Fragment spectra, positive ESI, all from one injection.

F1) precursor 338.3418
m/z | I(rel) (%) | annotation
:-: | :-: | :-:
338.342 | 36 | precursor
321.315 | 20 | 
303.305 | 26 | C22H39+ (H2O + NH3 lost)
177.164 | 7 | C13H21+
163.148 | 14 | C12H19+
149.133 | 24 | C11H17+
142.123 | 7 | C8H16NO+
139.112 | 12 | C9H15O+
137.133 | 7 | C10H17+
135.117 | 33 | C10H15+
128.107 | 14 | C7H14NO+
125.133 | 10 | C9H17+
125.096 | 13 | C8H13O+
123.117 | 15 | C9H15+
121.102 | 29 | C9H13+
114.092 | 28 | C6H12NO+
111.117 | 34 | C8H15+
111.081 | 23 | C7H11O+
109.102 | 30 | C8H13+
107.086 | 22 | C8H11+
100.076 | 31 | C5H10NO+
97.102 | 81 | C7H13+
97.065 | 25 | C6H9O+
95.086 | 51 | C7H11+
93.070 | 20 | C7H9+
86.061 | 15 | C4H8NO+
85.102 | 26 | C6H13+
83.086 | 99 | C6H11+
81.070 | 46 | C6H9+
79.055 | 9 | C6H7+
72.081 | 8 | C4H10N+
71.086 | 55 | C5H11+
69.071 | 100 | C5H9+
67.055 | 22 | C5H7+
57.071 | 73 | C4H9+
55.055 | 35 | C4H7+
Identity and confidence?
Likely formula C22H43NO ([M+H]+, ion C22H44NO+). Likely class: Fatty Acyls. Eluted at 11.7 min.

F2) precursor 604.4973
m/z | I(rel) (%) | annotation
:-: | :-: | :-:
448.251 | 5 | 
401.693 | 5 | 
303.325 | 14 | 
216.923 | 15 | 
206.894 | 6 | 
177.879 | 5 | 
132.873 | 5 | 
111.118 | 7 | C8H15+
105.001 | 100 | C3H5O2S+
97.101 | 7 | C7H13+
90.977 | 8 | 
85.101 | 16 | C6H13+
80.949 | 21 | 
74.097 | 70 | 
73.029 | 17 | C3H5O2+
71.086 | 21 | C5H11+
69.070 | 6 | C5H9+
64.978 | 9 | 
58.999 | 5 | 
57.914 | 4 | 
57.071 | 26 | C4H9+
55.055 | 5 | C4H7+
Annotation?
Tentative composition C34H70NO5S+. Eluted at 12.5 min.

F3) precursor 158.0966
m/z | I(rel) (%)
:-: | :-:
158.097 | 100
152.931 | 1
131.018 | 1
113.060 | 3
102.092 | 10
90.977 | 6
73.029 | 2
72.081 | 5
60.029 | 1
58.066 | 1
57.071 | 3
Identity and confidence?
Tentative composition C11H12N+. Possibly formed in the source. Eluted at 12.0 min.

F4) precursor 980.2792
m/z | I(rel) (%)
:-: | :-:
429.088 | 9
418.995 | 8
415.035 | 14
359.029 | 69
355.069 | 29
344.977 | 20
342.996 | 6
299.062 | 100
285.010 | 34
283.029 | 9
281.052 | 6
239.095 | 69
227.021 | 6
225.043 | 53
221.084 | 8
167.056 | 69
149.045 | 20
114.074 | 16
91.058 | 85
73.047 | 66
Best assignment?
Likely siloxane background ion. Eluted at 12.0 min.

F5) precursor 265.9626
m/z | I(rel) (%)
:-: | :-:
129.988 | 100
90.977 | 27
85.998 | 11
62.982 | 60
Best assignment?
Likely inorganic or metal-containing ion. Eluted at 12.1 min.

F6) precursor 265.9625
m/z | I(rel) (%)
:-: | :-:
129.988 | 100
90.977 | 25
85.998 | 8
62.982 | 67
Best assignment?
Likely inorganic or metal-containing ion. Eluted at 11.7 min.

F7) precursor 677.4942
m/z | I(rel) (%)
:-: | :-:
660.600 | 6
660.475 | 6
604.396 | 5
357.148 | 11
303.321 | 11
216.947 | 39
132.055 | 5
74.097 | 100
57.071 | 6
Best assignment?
Fragments with one fitting formula: 74.097 C4H12N+, 57.071 C4H9+. Formula: undetermined. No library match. Eluted at 12.4 min.

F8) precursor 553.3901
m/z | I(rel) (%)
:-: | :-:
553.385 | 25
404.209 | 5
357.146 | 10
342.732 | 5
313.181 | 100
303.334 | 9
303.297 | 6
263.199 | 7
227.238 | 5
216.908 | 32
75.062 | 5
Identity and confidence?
Composition C30H58NaO5S+; not identified further. This ion alone may not settle the call. Eluted at 12.5 min.

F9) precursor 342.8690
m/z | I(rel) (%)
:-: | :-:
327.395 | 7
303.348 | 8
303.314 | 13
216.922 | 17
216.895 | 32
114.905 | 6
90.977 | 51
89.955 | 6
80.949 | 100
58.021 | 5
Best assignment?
Likely inorganic or metal-containing ion. Eluted at 12.6 min.

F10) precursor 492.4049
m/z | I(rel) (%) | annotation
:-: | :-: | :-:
357.147 | 9 | 
303.338 | 5 | 
217.097 | 7 | 
217.071 | 11 | 
74.097 | 100 | 
57.071 | 12 | C4H9+
Annotation?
Tentative composition C30H54NO4+. A better scan would help confirm this. Eluted at 11.8 min.

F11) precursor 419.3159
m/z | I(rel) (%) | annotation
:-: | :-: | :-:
149.024 | 100 | C8H5O3+
85.102 | 52 | C6H13+
71.086 | 90 | C5H11+
57.071 | 46 | C4H9+
What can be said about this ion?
Likely formula C26H42O4 ([M+H]+, ion C26H43O4+). Likely class: Benzene and substituted derivatives. Eluted at 11.7 min.
Chance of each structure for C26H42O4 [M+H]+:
0.30 Diisononyl phthalate, CC(C)CCCCCCOC(=O)c1ccccc1C(=O)OCCCCCCC(C)C
0.05 Bis(3,5,5-trimethylhexyl) phthalate, CC(CCOC(=O)c1ccccc1C(=O)OCCC(C)CC(C)(C)C)CC(C)(C)C
0.03 bis(2,4-dimethylheptyl) benzene-1,2-dicarboxylate, CCCC(C)CC(C)COC(=O)c1ccccc1C(=O)OCC(C)CC(C)CCC
0.62 not listed

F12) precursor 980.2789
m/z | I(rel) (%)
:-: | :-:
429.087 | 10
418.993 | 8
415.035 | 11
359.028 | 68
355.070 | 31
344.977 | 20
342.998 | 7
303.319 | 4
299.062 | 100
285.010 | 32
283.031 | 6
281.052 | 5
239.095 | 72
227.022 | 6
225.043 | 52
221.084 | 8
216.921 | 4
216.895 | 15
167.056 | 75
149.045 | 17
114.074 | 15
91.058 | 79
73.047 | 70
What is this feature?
Likely siloxane background ion. Eluted at 12.5 min.

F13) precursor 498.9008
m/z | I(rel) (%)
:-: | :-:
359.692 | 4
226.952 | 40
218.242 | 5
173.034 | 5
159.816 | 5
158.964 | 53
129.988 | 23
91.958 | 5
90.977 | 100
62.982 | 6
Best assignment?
Reads as salt cluster ion (C7H3O10F6Na6+). Eluted at 12.5 min.

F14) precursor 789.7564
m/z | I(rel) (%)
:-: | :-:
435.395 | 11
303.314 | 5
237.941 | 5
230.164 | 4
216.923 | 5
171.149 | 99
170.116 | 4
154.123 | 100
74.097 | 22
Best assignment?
Fragments with one fitting formula: 171.149 C9H19N2O+, 154.123 C9H16NO+, 74.097 C4H12N+. Formula: undetermined. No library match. Eluted at 12.1 min.

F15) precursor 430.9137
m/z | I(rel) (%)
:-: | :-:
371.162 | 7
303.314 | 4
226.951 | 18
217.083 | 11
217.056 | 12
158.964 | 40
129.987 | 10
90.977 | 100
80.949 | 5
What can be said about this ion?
Reads as salt cluster ion (C6H6O12Na7+). Eluted at 12.1 min.

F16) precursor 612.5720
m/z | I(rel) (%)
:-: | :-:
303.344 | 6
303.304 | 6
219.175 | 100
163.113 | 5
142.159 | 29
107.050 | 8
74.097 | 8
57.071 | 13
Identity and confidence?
Ranked ion formulas (unconfirmed): C41H74NO2+ (score 0.90, explains 57%). Assuming C41H74NO2+: main product ions: 219.175 C15H23O+, 163.113 C11H15O+, 142.159 C9H20N+, 107.050 C7H7O+, 74.097 C4H12N+, 57.071 C4H9+. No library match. Eluted at 12.6 min.

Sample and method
Source given for the study: environmental samples
MS platform: Q Exactive HF
Preparation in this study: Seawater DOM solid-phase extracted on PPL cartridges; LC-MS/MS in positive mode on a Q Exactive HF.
Run details: material: seawater dissolved organic matter; extract: PPL solid-phase extraction; method: LC-MS/MS positive mode, Q Exactive HF; setting: ocean cast 43
Title: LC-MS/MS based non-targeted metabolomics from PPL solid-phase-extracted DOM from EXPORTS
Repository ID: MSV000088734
